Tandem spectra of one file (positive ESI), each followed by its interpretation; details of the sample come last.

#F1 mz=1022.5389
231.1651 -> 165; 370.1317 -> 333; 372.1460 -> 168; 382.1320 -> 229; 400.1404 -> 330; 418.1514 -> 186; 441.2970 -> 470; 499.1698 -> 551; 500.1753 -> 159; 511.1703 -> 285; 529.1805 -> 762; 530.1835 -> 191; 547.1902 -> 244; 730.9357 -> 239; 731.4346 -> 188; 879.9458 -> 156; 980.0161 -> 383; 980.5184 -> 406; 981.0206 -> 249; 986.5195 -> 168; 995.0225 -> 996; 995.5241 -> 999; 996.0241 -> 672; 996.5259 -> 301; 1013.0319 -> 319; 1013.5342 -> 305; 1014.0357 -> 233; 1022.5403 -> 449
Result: Precursor loses HCN to 995.5241, 2 H2O to 986.5195. Retention time: 4.9 min.

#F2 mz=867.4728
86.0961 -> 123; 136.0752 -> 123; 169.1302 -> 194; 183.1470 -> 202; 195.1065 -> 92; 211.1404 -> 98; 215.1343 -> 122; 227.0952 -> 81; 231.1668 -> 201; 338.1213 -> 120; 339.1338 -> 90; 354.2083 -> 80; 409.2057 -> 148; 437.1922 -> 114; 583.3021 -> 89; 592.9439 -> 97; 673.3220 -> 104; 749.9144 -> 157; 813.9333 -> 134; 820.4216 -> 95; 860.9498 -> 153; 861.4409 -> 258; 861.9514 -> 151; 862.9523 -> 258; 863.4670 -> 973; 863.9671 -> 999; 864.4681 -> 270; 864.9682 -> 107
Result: Low-mass fragments fit 86.0961 C5H12N+. Retention time: 5.2 min.

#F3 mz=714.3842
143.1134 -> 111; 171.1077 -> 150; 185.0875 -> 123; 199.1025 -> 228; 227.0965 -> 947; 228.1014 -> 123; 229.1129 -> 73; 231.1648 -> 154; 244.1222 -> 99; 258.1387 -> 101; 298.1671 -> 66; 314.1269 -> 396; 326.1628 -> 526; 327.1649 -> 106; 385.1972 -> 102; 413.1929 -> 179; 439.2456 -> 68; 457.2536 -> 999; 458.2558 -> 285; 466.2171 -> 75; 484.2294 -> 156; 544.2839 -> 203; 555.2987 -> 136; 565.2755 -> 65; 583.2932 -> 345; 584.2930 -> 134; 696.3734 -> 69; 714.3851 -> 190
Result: Unknown. Retention time: 4.0 min.

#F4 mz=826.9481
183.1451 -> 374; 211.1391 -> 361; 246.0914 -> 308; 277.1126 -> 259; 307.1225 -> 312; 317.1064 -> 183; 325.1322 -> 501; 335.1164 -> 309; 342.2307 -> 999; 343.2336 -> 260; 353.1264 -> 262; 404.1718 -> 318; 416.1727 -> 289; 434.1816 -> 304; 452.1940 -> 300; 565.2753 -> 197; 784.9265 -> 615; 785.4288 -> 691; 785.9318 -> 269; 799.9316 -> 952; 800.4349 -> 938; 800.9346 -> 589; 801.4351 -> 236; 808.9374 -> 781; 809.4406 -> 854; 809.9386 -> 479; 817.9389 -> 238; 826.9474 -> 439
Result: Precursor loses H2O to 808.9374. Retention time: 4.8 min.

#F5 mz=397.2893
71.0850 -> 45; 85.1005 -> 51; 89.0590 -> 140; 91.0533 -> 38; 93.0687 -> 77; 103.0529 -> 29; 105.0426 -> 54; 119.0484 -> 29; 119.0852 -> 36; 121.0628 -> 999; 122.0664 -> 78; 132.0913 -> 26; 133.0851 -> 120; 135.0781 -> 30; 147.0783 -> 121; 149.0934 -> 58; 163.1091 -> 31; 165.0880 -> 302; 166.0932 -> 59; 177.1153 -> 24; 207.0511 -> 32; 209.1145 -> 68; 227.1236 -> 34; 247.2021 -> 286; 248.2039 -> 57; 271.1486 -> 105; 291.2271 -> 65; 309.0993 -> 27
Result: Low-mass fragments fit 89.0590 C4H9O2+, 85.1005 C6H13+. Retention time: 7.7 min.

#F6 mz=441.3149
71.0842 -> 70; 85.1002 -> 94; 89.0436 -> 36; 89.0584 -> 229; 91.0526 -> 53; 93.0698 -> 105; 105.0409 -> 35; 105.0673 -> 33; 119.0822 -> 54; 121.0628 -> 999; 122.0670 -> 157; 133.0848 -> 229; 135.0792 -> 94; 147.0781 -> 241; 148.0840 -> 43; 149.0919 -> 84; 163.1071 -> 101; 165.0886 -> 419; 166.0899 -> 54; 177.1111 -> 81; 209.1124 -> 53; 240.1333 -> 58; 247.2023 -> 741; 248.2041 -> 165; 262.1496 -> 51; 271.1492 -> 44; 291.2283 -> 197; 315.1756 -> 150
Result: Low-mass fragments fit 163.1071 C6H15N2O3+, 149.0919 C5H13N2O3+, 93.0698 C7H9+, 85.1002 C6H13+. Retention time: 7.7 min.

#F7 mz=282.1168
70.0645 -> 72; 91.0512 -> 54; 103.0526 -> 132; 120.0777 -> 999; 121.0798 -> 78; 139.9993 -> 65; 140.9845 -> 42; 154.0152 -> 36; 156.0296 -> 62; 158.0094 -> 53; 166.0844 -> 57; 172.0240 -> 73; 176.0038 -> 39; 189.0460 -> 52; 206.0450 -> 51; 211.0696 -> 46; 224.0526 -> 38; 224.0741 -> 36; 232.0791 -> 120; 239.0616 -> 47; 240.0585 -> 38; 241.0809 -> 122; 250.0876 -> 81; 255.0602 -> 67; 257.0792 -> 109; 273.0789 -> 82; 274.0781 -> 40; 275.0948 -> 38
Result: Low-mass fragments fit 70.0645 C4H8N+. Retention time: 4.5 min.

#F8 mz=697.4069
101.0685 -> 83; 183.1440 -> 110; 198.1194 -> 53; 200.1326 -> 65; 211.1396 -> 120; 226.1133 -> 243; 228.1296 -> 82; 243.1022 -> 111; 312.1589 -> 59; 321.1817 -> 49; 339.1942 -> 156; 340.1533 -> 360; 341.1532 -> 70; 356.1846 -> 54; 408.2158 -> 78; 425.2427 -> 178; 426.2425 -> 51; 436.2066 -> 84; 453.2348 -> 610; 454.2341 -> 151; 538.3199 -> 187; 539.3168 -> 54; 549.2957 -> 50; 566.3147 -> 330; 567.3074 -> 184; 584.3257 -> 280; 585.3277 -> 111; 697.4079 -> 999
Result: Unassigned. Retention time: 4.0 min.

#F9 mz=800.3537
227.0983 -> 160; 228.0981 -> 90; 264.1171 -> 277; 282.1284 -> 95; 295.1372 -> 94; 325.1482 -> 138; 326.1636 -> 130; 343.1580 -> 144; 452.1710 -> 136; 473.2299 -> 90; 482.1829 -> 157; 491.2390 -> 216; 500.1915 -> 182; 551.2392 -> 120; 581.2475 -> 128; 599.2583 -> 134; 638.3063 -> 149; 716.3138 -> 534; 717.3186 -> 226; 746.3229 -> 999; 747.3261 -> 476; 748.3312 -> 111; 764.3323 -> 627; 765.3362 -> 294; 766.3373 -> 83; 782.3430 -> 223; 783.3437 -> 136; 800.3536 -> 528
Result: Precursor loses H2O to 782.3430, 2 H2O to 764.3323, 3 H2O to 746.3229. Retention time: 4.3 min.

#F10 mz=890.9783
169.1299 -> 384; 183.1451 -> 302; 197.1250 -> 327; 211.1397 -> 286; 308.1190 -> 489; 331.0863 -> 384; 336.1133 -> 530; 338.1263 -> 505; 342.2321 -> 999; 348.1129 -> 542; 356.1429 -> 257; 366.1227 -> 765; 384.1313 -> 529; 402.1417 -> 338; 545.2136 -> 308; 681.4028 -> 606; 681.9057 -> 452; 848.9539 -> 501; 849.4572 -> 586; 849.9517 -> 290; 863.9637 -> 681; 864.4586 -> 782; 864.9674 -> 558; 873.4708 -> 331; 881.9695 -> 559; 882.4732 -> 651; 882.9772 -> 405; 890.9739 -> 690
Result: Precursor loses HCN to 863.9637. Retention time: 4.7 min.

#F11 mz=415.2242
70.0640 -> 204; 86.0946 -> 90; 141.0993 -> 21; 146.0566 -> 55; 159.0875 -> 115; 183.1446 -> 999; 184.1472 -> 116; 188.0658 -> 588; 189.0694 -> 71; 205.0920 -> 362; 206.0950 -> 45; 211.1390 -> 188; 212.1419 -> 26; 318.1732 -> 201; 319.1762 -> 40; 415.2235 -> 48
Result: No confident match or formula. Retention time: 4.0 min.

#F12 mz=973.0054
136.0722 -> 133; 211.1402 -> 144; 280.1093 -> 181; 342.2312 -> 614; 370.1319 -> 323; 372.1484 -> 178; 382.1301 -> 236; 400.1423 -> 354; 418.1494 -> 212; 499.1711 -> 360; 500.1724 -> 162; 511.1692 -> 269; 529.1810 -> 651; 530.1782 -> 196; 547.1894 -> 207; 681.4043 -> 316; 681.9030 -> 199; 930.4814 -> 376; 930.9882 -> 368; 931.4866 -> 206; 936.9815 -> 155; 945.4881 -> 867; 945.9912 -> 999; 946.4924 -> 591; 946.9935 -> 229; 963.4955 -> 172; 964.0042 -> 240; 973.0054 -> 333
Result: Precursor loses HCN to 945.9912, 2 H2O to 936.9815. Retention time: 4.8 min.

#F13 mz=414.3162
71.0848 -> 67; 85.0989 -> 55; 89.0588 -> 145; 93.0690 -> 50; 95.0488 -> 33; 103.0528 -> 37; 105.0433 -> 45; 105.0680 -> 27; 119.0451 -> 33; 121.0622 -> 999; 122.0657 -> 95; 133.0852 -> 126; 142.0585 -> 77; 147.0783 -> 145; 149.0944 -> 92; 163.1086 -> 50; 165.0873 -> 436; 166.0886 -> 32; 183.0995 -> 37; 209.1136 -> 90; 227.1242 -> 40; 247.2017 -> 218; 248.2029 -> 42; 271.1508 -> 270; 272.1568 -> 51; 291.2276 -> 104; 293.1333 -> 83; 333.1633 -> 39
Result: Low-mass fragments fit 93.0690 C7H9+, 89.0588 C4H9O2+, 71.0848 C5H11+. Retention time: 7.7 min.

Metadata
Source given for the study: food metagenome
Mass spectrometer: maXis
Preparation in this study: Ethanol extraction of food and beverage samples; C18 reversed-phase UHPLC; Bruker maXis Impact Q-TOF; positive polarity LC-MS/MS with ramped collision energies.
Material: food and beverage
Extract: ethanol
Method: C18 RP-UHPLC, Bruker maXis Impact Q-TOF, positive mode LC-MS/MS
Dataset: Global Foodomics dataset 3500
